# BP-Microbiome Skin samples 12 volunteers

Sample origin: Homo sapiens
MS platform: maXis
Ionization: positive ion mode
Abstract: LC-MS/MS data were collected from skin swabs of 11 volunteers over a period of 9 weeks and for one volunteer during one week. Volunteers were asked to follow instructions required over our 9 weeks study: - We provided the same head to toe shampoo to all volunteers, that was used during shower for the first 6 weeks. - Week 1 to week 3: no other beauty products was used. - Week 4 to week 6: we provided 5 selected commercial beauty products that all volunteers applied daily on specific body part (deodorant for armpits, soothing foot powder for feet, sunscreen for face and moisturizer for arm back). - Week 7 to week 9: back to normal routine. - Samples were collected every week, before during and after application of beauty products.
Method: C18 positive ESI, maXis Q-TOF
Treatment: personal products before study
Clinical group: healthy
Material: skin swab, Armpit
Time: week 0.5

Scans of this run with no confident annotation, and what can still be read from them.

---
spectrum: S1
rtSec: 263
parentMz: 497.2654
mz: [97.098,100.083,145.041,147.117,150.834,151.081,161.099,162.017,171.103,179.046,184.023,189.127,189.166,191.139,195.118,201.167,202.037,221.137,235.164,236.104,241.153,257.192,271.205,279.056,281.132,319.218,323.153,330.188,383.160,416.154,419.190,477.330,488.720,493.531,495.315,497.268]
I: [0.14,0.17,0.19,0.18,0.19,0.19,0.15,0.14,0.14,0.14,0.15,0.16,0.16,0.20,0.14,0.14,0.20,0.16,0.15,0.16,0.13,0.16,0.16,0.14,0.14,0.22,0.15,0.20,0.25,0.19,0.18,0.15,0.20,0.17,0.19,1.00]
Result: [M+H]+ of C25H40N2O6S; a weak lead is LTD4, CCCCCC=CCC=CC=CC=CC(SCC(N)C(=O)NCC(=O)O)C(O)CCCC(=O)O or something close to it. A better scan would help confirm this.
Structure candidates for C25H40N2O6S [M+H]+, most likely first: LTD4, CCCCCC=CCC=CC=CC=CC(SCC(N)C(=O)NCC(=O)O)C(O)CCCC(=O)O (54%) | something else (46%)

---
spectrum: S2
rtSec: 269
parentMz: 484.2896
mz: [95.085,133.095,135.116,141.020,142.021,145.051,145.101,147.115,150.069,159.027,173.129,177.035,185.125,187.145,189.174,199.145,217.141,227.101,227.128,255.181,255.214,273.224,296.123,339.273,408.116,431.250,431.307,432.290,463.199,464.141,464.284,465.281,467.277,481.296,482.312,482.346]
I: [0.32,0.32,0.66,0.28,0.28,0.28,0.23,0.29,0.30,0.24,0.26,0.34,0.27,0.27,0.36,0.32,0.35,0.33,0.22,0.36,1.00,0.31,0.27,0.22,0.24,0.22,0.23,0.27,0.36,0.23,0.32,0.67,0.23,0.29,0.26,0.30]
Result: Best ion formula, uncertain: C25H42NO8+. Some main peaks are unassigned, so the spectrum may be mixed.

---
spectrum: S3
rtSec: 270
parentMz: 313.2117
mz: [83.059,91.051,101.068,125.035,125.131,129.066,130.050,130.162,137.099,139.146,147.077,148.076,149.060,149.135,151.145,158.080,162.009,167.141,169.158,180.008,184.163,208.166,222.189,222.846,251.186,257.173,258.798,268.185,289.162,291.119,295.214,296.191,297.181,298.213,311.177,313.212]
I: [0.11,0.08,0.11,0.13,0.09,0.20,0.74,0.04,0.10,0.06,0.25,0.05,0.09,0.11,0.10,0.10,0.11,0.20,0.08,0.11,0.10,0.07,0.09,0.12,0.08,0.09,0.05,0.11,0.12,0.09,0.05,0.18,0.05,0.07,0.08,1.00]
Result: Likely formula C16H28N2O4 ([M+H]+, ion C16H29N2O4+). Class: Carboxylic acids and derivatives.

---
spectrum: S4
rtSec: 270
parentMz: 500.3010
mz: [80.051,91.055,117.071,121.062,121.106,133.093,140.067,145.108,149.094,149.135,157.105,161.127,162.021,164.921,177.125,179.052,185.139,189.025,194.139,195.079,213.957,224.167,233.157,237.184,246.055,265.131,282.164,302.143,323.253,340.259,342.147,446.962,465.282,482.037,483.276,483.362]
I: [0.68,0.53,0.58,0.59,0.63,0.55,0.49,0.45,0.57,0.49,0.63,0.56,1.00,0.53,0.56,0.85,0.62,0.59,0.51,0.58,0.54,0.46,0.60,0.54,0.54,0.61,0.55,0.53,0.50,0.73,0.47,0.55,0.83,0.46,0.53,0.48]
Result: Precursor loses NH3 to 483.276. Best ion formula, uncertain: C26H46NO6S+. A better scan would help confirm this.

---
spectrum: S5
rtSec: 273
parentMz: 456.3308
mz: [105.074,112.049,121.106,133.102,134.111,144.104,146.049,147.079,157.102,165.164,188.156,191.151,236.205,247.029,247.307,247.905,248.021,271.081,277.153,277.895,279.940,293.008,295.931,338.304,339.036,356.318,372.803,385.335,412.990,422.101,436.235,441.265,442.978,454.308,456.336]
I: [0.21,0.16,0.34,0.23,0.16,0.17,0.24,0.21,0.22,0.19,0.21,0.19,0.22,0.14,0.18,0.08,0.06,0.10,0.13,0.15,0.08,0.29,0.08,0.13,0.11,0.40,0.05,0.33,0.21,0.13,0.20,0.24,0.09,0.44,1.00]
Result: Fragments with one fitting formula: 165.164 C12H21+, 133.102 C10H13+, 112.049 C4H6N3O+. No confident formula. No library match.

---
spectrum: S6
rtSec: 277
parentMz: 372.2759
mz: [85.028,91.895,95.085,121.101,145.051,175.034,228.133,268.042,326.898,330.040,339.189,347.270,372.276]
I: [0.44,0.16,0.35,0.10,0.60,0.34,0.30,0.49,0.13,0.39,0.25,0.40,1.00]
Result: Best ion formula, uncertain: C20H38NO5+. The call may need more than this one scan.

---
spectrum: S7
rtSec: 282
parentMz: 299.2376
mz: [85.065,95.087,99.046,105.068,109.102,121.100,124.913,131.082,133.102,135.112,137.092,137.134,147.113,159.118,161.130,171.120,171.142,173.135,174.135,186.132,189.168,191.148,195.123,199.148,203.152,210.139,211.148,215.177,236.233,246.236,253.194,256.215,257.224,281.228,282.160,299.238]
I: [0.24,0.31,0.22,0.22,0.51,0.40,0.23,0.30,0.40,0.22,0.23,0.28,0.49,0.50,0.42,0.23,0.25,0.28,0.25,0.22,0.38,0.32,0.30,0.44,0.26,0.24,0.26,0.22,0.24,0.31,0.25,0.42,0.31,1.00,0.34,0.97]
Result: Precursor loses H2O to 281.228, C2H6O to 253.194. Ion formula C21H31O+; adduct and structure open. Some main peaks are unassigned, so the spectrum may be mixed.

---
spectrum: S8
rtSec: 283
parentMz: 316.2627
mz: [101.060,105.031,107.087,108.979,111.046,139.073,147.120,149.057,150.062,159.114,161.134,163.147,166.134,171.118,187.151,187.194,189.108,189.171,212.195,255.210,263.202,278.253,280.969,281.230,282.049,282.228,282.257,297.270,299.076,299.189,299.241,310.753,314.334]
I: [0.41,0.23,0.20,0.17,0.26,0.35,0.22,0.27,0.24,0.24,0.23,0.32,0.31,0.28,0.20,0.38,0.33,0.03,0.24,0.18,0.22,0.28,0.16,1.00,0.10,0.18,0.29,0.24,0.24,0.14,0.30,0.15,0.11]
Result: Ion formula C21H34NO+; adduct and structure open. This ion alone may not settle the call. Some main peaks are unassigned, so the spectrum may be mixed.

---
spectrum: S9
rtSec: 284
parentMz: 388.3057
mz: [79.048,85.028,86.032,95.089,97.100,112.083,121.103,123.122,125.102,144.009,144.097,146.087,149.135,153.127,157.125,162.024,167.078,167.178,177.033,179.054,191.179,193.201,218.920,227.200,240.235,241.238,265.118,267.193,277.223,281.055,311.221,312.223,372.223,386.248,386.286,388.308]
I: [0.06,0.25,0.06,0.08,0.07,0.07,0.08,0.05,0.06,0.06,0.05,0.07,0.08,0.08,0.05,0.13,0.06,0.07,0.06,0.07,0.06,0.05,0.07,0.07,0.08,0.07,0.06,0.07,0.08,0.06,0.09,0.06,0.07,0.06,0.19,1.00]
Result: Fragments with one fitting formula: 167.178 C12H23+, 97.100 C7H13+, 85.028 C4H5O2+. No confident formula. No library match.

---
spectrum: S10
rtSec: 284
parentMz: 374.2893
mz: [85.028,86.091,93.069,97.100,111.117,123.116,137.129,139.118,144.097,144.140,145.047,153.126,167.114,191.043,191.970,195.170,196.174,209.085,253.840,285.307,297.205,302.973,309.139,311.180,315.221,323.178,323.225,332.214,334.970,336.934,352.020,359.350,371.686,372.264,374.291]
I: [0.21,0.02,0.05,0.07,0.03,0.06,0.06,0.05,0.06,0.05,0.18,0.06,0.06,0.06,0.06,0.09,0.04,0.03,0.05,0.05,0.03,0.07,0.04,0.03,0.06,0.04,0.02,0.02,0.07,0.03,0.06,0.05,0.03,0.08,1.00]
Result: Fragments with one fitting formula: 111.117 C8H15+, 97.100 C7H13+. No confident formula. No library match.

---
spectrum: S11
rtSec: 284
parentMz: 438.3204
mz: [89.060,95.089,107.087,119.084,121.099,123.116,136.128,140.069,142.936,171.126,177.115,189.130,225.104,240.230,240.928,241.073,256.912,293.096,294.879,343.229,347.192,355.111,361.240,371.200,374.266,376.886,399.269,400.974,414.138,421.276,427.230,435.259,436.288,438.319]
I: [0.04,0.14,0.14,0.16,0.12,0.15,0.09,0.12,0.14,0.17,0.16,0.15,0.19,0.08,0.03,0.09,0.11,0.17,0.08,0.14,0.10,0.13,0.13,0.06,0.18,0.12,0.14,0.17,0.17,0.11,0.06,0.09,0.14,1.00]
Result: Best ion formula, uncertain: C25H44NO5+. The call may need more than this one scan. Some main peaks are unassigned, so the spectrum may be mixed.

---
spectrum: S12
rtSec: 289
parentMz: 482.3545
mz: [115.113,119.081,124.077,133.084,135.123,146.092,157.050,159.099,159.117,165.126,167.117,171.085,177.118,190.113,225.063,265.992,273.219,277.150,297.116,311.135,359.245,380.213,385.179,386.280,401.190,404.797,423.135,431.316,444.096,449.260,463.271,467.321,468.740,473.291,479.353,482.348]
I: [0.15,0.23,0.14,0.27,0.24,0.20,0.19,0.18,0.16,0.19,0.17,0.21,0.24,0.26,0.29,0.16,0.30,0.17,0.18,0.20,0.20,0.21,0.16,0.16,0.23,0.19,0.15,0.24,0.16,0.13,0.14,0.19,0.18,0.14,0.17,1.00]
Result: Fragments with one fitting formula: 159.117 C12H15+, 119.081 C4H11N2O2+, 115.113 C7H15O+. No confident formula. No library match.

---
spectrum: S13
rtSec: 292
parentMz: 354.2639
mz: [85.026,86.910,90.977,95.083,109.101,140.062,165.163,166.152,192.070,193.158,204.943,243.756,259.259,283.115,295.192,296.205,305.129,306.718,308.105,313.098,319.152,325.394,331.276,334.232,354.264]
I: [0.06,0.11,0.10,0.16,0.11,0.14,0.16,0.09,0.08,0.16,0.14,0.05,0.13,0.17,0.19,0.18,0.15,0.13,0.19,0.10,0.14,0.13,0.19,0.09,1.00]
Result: Best ion formula, uncertain: C20H36NO4+. A better scan would help confirm this.

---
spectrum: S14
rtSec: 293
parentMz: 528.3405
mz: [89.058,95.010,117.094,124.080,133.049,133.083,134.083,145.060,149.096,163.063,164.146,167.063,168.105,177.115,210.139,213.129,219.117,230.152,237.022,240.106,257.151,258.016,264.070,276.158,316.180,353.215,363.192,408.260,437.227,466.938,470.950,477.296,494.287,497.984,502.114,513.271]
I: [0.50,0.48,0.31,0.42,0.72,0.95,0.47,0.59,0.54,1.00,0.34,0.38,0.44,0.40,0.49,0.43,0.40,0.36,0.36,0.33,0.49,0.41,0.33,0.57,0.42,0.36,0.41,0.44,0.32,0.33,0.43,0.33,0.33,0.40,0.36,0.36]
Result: Best ion formula, uncertain: C24H50NO11+. A better scan would help confirm this.

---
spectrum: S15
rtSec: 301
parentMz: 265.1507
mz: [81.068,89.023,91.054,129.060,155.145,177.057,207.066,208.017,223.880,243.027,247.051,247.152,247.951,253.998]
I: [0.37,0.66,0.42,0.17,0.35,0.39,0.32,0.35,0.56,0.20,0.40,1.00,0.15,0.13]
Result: Fragments with one fitting formula: 89.023 C3H5O3+. No confident formula. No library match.
